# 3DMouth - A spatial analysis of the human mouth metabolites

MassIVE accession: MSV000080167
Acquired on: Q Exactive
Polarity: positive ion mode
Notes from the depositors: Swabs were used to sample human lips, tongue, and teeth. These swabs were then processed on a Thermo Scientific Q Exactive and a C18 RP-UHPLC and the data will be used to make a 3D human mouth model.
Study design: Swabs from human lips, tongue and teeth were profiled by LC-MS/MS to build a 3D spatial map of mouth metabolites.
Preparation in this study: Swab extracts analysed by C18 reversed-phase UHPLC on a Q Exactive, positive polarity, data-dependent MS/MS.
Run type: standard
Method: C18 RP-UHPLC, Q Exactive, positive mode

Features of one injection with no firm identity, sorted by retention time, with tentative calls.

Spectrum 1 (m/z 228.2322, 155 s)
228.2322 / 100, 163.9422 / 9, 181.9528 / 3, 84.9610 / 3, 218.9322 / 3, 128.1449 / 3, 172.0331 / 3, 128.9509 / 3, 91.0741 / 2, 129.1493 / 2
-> Tentative composition C14H30NO+. A better scan would help confirm this.

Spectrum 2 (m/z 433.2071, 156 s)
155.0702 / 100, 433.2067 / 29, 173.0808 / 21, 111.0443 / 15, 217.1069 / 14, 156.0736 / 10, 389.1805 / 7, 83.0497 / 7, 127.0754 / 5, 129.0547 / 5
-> Tentatively 1,4,7,14,17,20-hexaoxacyclohexacosane-8,13,21,26-tetrone, O=C1CCCCC(=O)OCCOCCOC(=O)CCCCC(=O)OCCOCCO1 (C20H32O10, [M+H]+). (p = 0.67).
Structure candidates for C20H32O10 [M+H]+, most likely first: 1,4,7,14,17,20-hexaoxacyclohexacosane-8,13,21,26-tetrone, O=C1CCCCC(=O)OCCOCCOC(=O)CCCCC(=O)OCCOCCO1 67%; none of these 33%

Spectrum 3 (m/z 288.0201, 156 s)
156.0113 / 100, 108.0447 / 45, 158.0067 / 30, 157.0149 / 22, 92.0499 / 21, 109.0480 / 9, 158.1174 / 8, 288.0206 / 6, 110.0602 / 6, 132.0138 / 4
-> Tentatively Cc1onc(NS(=O)(=O)c2ccc(N)cc2)c1Cl (C10H10ClN3O3S, [M+H]+). (p = 0.67).
Structure candidates for C10H10ClN3O3S [M+H]+, most likely first: Cc1onc(NS(=O)(=O)c2ccc(N)cc2)c1Cl 67%; none of these 33%

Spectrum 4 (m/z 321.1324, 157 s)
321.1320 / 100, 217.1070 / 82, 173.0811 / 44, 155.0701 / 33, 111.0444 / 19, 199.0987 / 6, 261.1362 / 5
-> Ranked ion formulas (unconfirmed): C17H21O6+, score 0.52; C15H22NaO6+, score 0.09. If right, neutral C17H20O6, [M+H]+. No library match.

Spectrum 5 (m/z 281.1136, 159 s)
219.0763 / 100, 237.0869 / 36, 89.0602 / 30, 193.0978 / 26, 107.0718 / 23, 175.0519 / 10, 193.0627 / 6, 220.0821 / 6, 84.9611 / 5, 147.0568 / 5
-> Fragments with one fitting formula: 89.0602 C4H9O2+. Ranked ion formulas (unconfirmed): C13H17N2O5+, score 0.71. If right, neutral C13H16N2O5, [M+H]+. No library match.

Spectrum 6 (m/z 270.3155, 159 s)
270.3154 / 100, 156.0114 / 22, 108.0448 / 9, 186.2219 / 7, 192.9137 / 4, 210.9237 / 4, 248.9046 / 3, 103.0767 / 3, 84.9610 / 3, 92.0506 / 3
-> Tentative composition C18H40N+.

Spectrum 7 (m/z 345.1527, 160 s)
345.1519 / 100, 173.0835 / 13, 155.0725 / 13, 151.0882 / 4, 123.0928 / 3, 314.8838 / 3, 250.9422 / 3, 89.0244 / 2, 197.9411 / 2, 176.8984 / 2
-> Tentative composition C14H26NaO8+. A better scan would help confirm this.

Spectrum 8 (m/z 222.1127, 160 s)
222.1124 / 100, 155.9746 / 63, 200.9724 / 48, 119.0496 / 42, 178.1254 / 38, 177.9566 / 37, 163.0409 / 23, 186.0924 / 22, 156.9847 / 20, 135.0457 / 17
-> Neutral losses: 2 H2O to 186.0924, C3H9N to 163.0409. The ion is C12H16NO3+.

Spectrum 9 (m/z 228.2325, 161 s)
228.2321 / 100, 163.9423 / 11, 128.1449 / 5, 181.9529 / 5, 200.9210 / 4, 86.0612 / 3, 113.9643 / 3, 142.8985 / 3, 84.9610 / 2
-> Tentative composition C14H30NO+. A better scan would help confirm this.

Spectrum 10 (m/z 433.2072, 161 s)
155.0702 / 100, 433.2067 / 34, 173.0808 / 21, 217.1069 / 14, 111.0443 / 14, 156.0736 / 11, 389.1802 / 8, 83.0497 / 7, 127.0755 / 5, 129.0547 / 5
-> Tentatively 1,4,7,14,17,20-hexaoxacyclohexacosane-8,13,21,26-tetrone, O=C1CCCCC(=O)OCCOCCOC(=O)CCCCC(=O)OCCOCCO1 (C20H32O10, [M+H]+). (p = 0.67).
Structure candidates for C20H32O10 [M+H]+, most likely first: 1,4,7,14,17,20-hexaoxacyclohexacosane-8,13,21,26-tetrone, O=C1CCCCC(=O)OCCOCCOC(=O)CCCCC(=O)OCCOCCO1 67%; none of these 33%

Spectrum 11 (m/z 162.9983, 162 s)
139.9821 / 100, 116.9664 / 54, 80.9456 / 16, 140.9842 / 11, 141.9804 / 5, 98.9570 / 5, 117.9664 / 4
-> Reads as inorganic or metal-containing ion. (p = 0.80)

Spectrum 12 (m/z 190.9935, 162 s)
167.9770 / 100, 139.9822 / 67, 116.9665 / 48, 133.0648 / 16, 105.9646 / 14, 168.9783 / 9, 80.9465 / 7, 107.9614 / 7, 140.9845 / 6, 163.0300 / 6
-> Reads as inorganic or metal-containing ion. (p = 0.80)

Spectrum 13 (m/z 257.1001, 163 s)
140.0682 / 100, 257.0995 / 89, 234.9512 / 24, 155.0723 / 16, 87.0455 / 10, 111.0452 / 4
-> The ion is C10H18NaO6+. Another ion of the same compound would help confirm this. Much of the strong signal is not assigned to this ion.

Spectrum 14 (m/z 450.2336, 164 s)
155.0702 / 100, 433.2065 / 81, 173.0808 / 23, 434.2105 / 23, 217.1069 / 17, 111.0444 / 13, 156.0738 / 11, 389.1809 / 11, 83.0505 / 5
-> Neutral losses: NH3 to 433.2065. Likely 1,4,7,14,17,20-hexaoxacyclohexacosane-8,13,21,26-tetrone, O=C1CCCCC(=O)OCCOCCOC(=O)CCCCC(=O)OCCOCCO1 (C20H32O10, [M+NH4]+). Class: Carboxylic acids and derivatives. (p = 0.74).
Structure candidates for C20H32O10 [M+NH4]+, most likely first: 1,4,7,14,17,20-hexaoxacyclohexacosane-8,13,21,26-tetrone, O=C1CCCCC(=O)OCCOCCOC(=O)CCCCC(=O)OCCOCCO1 74%; none of these 26%

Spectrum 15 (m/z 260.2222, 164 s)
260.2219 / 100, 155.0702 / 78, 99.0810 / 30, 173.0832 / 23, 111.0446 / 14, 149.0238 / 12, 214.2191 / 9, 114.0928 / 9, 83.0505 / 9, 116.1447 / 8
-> Fragments with one fitting formula: 116.1447 C7H18N+. No confident formula. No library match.
